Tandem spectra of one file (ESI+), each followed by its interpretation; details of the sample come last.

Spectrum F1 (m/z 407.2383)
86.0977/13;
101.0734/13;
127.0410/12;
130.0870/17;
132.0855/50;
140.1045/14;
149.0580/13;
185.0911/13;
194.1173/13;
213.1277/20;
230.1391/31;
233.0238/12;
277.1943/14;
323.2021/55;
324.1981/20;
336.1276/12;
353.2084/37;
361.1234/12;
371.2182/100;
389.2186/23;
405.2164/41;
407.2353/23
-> Ion formula probably C18H35N2O8+. This scan alone may not settle the call. Eluted at 2.0 min.

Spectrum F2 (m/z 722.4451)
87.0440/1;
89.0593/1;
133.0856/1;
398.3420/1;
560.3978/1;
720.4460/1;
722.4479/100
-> Ion C39H64NO11+, likely [M+H]+ of C39H63NO11; structure open. Likely class: Steroids and steroid derivatives. This scan alone may not settle the call. Estimated probability 0.86. Eluted at 3.4 min.
Annotated peaks: 722.4479 C39H64NO11+ precursor; 398.3420 C27H44NO+; 87.0440 C4H7O2+
Candidates for C39H63NO11 [M+H]+, with the chance of each: beta2-Solanine, CC1CCC2C(C)C3C(CC4C5CC=C6CC(OC7OC(CO)C(O)C(OC8OC(CO)C(O)C(O)C8O)C7O)CCC6(C)C5CCC43C)N2C1: 16%; CC1CCC2C(C)C3C(CC4C5CC=C6CC(OC7OC(CO)C(OC8OC(CO)C(O)C(O)C8O)C(O)C7O)CCC6(C)C5CCC43C)N2C1 (in silico): 4%; CC1CCC2C(C)C3C(CC4C5CC=C6CC(OC7OC(COC8OC(CO)C(O)C(O)C8O)C(O)C(O)C7O)CCC6(C)C5CCC43C)N2C1: 3%; other: 77%

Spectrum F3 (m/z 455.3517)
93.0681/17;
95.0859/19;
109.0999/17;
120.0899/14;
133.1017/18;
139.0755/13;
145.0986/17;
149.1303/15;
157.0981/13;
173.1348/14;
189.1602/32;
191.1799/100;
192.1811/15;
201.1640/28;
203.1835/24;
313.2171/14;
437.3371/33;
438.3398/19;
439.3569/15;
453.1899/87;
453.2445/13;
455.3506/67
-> Ion formula C30H47O3+; adduct and structure open. Eluted at 5.1 min.

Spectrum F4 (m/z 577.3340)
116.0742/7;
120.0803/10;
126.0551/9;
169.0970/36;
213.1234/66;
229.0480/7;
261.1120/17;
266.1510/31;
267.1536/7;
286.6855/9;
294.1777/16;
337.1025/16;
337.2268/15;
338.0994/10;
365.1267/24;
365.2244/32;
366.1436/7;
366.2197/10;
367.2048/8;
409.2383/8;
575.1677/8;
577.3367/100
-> By mass alone: 126.0551 C6H8NO2+, 120.0803 C8H10N+. Commonly read as 120.0803 (phenylalanine immonium), though other structures fit. Eluted at 2.1 min.

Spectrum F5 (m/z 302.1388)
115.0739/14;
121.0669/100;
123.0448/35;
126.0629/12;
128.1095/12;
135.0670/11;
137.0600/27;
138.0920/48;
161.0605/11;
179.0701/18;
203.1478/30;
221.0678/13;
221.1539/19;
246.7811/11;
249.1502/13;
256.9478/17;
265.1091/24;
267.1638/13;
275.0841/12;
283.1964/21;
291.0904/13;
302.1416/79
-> By mass alone: 138.0920 C8H12NO+, 123.0448 C7H7O2+. Eluted at 2.7 min.

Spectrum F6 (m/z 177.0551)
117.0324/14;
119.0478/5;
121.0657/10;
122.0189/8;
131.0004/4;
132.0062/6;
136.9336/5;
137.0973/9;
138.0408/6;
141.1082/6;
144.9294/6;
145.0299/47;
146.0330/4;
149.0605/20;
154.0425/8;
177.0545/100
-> Ion C10H9O3+, likely [M+H]+ of C10H8O3; structure open. Eluted at 2.6 min.

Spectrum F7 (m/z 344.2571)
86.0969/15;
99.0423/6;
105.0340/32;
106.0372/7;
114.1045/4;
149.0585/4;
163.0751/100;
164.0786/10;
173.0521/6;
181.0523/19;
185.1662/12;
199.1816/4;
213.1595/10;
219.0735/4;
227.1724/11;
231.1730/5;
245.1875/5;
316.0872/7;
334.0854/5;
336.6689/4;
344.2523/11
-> Formula candidates: C22H34NO2+ (40% of fragment height). By mass alone: 86.0969 C5H12N+. Commonly read as 86.0969 (leucine or isoleucine immonium), though other structures fit. Eluted at 2.7 min.

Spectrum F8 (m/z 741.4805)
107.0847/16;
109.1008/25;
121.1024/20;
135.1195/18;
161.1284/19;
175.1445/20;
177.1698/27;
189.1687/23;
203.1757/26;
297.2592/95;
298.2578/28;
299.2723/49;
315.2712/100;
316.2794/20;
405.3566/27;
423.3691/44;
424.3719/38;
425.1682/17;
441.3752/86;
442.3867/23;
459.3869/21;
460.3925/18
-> By mass alone: 161.1284 C7H17N2O2+, 109.1008 C8H13+, 107.0847 C8H11+. Eluted at 4.6 min.

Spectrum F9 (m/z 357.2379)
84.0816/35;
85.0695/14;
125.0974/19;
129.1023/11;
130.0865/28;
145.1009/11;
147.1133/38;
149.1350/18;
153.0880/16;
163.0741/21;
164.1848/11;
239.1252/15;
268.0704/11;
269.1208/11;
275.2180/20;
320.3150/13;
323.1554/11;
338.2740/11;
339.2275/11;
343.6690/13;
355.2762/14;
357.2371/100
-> Ion formula probably C18H33N2O5+. Eluted at 3.6 min.

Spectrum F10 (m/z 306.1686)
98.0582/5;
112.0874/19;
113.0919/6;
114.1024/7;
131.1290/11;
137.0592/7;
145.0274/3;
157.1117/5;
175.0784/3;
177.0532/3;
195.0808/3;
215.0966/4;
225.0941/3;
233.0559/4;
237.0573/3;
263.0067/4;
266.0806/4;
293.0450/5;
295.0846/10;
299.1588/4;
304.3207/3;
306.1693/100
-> By mass alone: 131.1290 C5H15N4+, 114.1024 C5H12N3+. Eluted at 2.5 min.

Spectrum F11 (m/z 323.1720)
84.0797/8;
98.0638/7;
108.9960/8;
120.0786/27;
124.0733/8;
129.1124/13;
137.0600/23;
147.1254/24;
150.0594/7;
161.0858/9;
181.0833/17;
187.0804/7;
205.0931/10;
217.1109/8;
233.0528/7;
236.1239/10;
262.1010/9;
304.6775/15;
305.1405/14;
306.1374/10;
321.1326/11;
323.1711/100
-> Unassigned. Eluted at 2.3 min.

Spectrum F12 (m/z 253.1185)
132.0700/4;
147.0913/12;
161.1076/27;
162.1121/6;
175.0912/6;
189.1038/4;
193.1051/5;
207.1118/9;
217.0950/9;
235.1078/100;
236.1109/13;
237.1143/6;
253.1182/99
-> [M+H]+ of C12H16N2O4; a weak lead is 3-ethyl-2,5-pyrazinedipropanoic acid, CCc1nc(CCC(=O)O)cnc1CCC(=O)O or something close to it. Estimated probability 0.52. Eluted at 2.6 min.
Annotated peaks: 253.1182 C12H17N2O4+ precursor; 235.1078 C12H15N2O3+ (loss of H2O); 207.1118 C11H15N2O2+ (loss of CH2O2); 161.1076 C10H13N2+ (loss of C2H4O4); 147.0913 C9H11N2+
Candidates for C12H16N2O4 [M+H]+, with the chance of each: 3-ethyl-2,5-pyrazinedipropanoic acid, CCc1nc(CCC(=O)O)cnc1CCC(=O)O: 43%; Cc1nc(CCC(=O)O)c(C)nc1CCC(=O)O: 11%; O=C(O)CCCc1cnc(CCCC(=O)O)cn1 (in silico): 3%; other: 43%

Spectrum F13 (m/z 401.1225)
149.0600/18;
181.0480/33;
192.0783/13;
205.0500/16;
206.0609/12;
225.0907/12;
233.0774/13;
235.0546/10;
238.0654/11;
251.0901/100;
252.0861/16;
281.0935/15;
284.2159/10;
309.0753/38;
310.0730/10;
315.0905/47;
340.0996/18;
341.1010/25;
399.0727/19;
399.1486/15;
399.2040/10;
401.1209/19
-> Ion formula probably C21H21O8+. Eluted at 2.7 min.

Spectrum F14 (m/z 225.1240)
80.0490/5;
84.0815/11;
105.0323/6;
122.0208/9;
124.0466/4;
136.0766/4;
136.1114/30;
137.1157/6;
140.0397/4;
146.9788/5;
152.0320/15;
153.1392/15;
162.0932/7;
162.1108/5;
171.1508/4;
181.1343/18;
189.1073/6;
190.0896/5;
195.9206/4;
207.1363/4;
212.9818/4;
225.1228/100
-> Ion formula probably C11H17N2O3+. Eluted at 2.0 min.

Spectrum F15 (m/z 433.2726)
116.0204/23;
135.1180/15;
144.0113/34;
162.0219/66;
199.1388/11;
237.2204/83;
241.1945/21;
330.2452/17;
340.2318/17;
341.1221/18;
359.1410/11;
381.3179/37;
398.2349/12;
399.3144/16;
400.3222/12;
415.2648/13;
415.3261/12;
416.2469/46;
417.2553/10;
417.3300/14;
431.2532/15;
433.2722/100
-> Formula candidates: C21H41N2O5S+ (53% of fragment height). Precursor loses NH3 to 416.2469, H2O + NH3 to 398.2349. Eluted at 5.2 min.

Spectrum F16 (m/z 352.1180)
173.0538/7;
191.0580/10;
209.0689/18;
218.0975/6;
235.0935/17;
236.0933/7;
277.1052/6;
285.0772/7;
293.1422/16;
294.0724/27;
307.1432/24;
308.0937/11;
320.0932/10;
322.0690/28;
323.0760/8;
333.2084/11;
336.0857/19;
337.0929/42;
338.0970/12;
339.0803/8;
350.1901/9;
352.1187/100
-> Ion formula C20H18NO5+; adduct and structure open. Eluted at 3.3 min.

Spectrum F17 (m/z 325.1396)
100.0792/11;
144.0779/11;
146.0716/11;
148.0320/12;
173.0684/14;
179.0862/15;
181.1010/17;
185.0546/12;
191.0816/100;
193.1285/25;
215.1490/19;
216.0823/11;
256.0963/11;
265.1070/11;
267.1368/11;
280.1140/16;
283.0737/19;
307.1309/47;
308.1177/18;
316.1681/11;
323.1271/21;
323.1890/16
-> Ion C15H21N2O6+, likely [M+H]+ of C15H20N2O6; structure open. Eluted at 2.3 min.

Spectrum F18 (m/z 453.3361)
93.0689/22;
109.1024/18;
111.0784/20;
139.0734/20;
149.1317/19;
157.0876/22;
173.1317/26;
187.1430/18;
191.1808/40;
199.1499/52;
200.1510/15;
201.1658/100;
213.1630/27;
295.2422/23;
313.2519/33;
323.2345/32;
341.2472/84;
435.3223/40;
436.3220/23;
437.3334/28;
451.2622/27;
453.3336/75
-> Ion formula probably C30H45O3+. Eluted at 5.5 min.

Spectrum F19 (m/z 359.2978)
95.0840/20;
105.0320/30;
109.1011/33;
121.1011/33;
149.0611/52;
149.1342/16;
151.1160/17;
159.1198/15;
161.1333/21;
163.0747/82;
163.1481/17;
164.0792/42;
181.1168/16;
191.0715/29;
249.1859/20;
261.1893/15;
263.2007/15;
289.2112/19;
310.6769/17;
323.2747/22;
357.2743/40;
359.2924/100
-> By mass alone: 121.1011 C9H13+, 109.1011 C8H13+. Eluted at 5.0 min.

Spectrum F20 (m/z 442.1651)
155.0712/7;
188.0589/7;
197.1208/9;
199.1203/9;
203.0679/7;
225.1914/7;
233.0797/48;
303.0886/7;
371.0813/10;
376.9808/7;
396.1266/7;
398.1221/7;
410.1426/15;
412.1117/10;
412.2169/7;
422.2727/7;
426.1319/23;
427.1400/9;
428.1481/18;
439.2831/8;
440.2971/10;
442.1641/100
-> No confident match or formula. Eluted at 3.8 min.

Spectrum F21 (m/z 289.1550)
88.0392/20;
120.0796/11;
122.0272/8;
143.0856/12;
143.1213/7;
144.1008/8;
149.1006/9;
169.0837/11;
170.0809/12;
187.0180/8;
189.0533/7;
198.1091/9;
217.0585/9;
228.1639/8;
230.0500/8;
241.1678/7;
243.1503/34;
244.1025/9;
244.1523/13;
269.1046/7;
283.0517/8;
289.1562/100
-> Ion C16H21N2O3+, likely [M+H]+ of C16H20N2O3; structure open. Eluted at 2.4 min.

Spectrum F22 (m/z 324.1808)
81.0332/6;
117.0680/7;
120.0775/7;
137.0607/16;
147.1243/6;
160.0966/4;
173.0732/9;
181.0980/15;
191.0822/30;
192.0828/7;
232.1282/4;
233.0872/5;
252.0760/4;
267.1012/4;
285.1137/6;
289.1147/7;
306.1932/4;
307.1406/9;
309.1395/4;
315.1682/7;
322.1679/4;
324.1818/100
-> Ion formula probably C17H26NO5+. This scan alone may not settle the call. Eluted at 2.2 min.

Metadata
Organism or sample type: Homo sapiens
Mass spectrometer: maXis
Preparation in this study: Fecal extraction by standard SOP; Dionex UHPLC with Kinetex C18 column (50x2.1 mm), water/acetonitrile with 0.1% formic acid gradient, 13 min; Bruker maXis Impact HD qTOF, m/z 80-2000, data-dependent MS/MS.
Material: feces
Title: Danone fermentation study
